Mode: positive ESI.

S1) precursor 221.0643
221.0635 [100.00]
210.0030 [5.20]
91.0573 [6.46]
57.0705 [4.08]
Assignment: Ion formula C7H10N4NaO3+; adduct and structure open. This ion alone may not settle the call. RT 345 s.

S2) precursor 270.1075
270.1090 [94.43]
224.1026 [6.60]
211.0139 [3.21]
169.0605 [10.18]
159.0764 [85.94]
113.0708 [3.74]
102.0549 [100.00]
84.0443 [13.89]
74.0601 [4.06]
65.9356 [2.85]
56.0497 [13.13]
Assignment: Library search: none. Tentative formulas, best first: C11H16N3O5+, score 0.70. The first would be C11H15N3O5 as [M+H]+. Fragments with one fitting formula: 169.0605 C7H9N2O3+, 159.0764 C6H11N2O3+, 102.0549 C4H8NO2+, 84.0443 C4H6NO+, 56.0497 C3H6N+. RT 351 s.

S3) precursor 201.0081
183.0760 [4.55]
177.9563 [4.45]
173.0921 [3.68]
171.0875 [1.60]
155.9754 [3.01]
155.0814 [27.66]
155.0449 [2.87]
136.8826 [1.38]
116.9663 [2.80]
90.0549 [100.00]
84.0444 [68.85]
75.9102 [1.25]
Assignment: Reads as inorganic or metal-containing ion. A better scan would help confirm this. Estimated probability 0.78. RT 352 s.

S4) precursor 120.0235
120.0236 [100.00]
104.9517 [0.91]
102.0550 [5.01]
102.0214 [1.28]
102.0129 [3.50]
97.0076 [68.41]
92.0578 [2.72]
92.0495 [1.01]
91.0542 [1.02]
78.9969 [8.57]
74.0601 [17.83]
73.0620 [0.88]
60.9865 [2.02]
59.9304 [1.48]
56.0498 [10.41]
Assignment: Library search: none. No formula scored well. RT 357 s.

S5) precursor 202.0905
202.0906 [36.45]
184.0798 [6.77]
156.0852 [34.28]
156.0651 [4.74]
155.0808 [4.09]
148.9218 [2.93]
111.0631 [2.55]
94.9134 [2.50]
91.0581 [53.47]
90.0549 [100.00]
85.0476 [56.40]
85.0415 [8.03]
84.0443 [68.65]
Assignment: Ion formula C8H13N2O4+; adduct and structure open. What was isolated is the M+1 isotope of that ion. Estimated probability 0.97. RT 358 s.

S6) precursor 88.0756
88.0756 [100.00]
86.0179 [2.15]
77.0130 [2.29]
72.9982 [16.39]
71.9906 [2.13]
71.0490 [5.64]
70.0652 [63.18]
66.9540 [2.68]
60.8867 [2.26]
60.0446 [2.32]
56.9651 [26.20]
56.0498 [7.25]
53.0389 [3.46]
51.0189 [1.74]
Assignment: Tentative composition C4H10NO+. This ion alone may not settle the call. Estimated probability 0.84. RT 359 s.

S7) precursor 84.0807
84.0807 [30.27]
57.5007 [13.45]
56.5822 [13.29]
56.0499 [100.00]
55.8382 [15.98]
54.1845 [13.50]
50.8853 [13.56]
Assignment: Ion formula C5H10N+; adduct and structure open. A better scan would help confirm this. Estimated probability 0.98. RT 360 s.

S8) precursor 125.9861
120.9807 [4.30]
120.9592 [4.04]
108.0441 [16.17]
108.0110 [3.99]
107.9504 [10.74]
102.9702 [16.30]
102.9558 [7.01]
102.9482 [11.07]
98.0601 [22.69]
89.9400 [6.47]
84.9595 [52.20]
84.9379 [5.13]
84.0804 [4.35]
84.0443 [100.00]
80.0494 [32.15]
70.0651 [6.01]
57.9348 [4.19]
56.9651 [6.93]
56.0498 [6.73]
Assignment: Reads as inorganic or metal-containing ion. Estimated probability 0.80. RT 364 s.

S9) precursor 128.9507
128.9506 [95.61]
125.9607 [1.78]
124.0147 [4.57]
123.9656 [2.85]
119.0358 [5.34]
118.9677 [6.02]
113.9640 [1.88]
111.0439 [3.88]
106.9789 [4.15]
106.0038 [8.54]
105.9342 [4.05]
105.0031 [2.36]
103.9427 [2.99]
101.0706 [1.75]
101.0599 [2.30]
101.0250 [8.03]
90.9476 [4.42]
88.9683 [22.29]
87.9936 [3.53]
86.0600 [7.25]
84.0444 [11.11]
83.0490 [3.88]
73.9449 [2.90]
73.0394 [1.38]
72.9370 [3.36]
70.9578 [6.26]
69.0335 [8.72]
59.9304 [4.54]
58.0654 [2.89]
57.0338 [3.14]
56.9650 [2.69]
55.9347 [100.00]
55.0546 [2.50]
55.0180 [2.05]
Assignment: Reads as inorganic or metal-containing ion. Estimated probability 0.80. RT 369 s.

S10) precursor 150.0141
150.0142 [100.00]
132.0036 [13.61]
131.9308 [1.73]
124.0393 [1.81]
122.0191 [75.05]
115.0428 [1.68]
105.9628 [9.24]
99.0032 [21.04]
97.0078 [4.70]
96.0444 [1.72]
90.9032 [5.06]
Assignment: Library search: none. No formula scored well. Losses from the precursor: H2O to 132.0036, CO to 122.0191. RT 372 s.

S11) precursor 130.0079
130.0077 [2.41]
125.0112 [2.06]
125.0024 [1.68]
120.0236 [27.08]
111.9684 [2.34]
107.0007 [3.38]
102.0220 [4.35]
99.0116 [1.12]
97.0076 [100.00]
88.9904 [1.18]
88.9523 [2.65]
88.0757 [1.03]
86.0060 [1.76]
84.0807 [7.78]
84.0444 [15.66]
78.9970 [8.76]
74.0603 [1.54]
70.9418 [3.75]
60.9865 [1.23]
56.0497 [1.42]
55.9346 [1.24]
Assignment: Probably not a sample metabolite as such: aluminium adduct ion, AlC3H5NO3+. Estimated probability 0.52. RT 378 s.

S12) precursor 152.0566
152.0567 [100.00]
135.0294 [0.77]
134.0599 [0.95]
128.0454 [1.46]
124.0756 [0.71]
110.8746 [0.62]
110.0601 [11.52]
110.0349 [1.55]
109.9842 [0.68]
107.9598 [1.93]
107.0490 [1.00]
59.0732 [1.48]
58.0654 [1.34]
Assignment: Fragments: 135.0294 C5H3N4O+, 110.0349 C4H4N3O+. Ion formula C5H6N5O+; adduct and structure open. RT 379 s.

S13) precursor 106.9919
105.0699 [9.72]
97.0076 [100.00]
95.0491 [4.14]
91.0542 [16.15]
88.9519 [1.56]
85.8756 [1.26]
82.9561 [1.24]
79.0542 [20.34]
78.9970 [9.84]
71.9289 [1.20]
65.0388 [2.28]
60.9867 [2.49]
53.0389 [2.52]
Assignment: Probably not a sample metabolite as such: aluminium adduct ion, AlCH4O4+. Estimated probability 0.80. RT 380 s.

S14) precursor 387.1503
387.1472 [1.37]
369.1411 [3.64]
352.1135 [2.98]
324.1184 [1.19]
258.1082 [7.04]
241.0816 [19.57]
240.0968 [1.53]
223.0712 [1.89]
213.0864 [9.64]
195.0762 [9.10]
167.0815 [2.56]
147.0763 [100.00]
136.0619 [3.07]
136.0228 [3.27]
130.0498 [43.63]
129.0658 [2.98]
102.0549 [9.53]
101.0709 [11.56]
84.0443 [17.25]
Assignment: Main product ions: 241.0816 C10H13N2O5+, 147.0763 C5H11N2O3+, 130.0498 C5H8NO3+, 84.0443 C4H6NO+. Ion formula C15H23N4O8+; adduct and structure open. Estimated probability 0.99. RT 380 s.
Chance of each structure: Glu-Glu-Gln, NC(=O)CCC(NC(=O)C(CCC(=O)O)NC(=O)C(N)CCC(=O)O)C(=O)O as [M+H-H2O]+, p=0.20 | NC(=O)CCC(NC(=O)C(CCC(=O)O)NC(=O)C1CCC(=O)N1)C(=O)O as [M+H]+ (in silico), p=0.09 | other, p=0.71

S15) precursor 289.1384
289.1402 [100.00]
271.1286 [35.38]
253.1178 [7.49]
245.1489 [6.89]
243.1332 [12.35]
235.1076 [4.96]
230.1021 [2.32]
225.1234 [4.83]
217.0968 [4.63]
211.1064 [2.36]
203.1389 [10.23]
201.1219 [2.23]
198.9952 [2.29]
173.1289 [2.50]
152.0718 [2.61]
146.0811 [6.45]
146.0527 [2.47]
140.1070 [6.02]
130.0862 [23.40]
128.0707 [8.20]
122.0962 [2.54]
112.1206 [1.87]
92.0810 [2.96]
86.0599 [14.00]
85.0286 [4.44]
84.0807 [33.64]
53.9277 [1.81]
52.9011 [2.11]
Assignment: Likely formula C12H20N2O6 ([M+H]+, ion C12H21N2O6+). A better scan would help confirm this. Estimated probability 0.73. RT 382 s.
Chance of each structure for C12H20N2O6 [M+H]+: 4-[6-(2,3,4-trihydroxybutyl)pyrazin-2-yl]butane-1,2,3-triol, OCC(O)C(O)Cc1cncc(CC(O)C(O)CO)n1, p=0.09 | 1-[5-(3,4-dihydroxybutyl)pyrazin-2-yl]butane-1,2,3,4-tetrol, OCC(O)CCc1cnc(C(O)C(O)C(O)CO)cn1, p=0.06 | 4-[5-(2,3,4-trihydroxybutyl)pyrazin-2-yl]butane-1,2,3-triol, OCC(O)C(O)Cc1cnc(CC(O)C(O)CO)cn1 (in silico), p=0.04 | other, p=0.81

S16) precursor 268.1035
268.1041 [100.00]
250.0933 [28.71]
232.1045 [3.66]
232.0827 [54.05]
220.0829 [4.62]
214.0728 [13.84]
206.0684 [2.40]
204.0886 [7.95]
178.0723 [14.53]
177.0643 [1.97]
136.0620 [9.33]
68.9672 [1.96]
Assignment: Fragments: 250.0933 C10H12N5O3+, 232.0827 C10H10N5O2+, 178.0723 C7H8N5O+. Likely Formycin-A, Nc1ncnc2c(C3OC(CO)C(O)C3O)n[nH]c12 (C10H13N5O4, [M+H]+). Class: Pteridines and derivatives. Estimated probability 0.75. RT 382 s.
Chance of each structure for C10H13N5O4 [M+H]+: Formycin-A, Nc1ncnc2c(C3OC(CO)C(O)C3O)n[nH]c12, p=0.75 | 2-(6-amino-3H-purin-2-yl)-5-(hydroxymethyl)oxolane-3,4-diol, Nc1nc(C2OC(CO)C(O)C2O)[nH]c2ncnc1-2, p=0.06 | 2-(6-amino-7H-purin-2-yl)oxane-3,4,5-triol, Nc1nc(C2OCC(O)C(O)C2O)nc2nc[nH]c12, p=0.05 | 2-amino-6-(1,2,4-trihydroxybutyl)-3H-pteridin-4-one, Nc1nc2ncc(C(O)C(O)CCO)nc2c(=O)[nH]1, p=0.03 | other, p=0.11

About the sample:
Organism: Homo sapiens
Method: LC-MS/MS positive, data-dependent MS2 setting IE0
Material: meconium
Data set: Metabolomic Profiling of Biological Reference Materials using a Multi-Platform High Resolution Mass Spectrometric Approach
Tags: Metabolomics, Biofluid
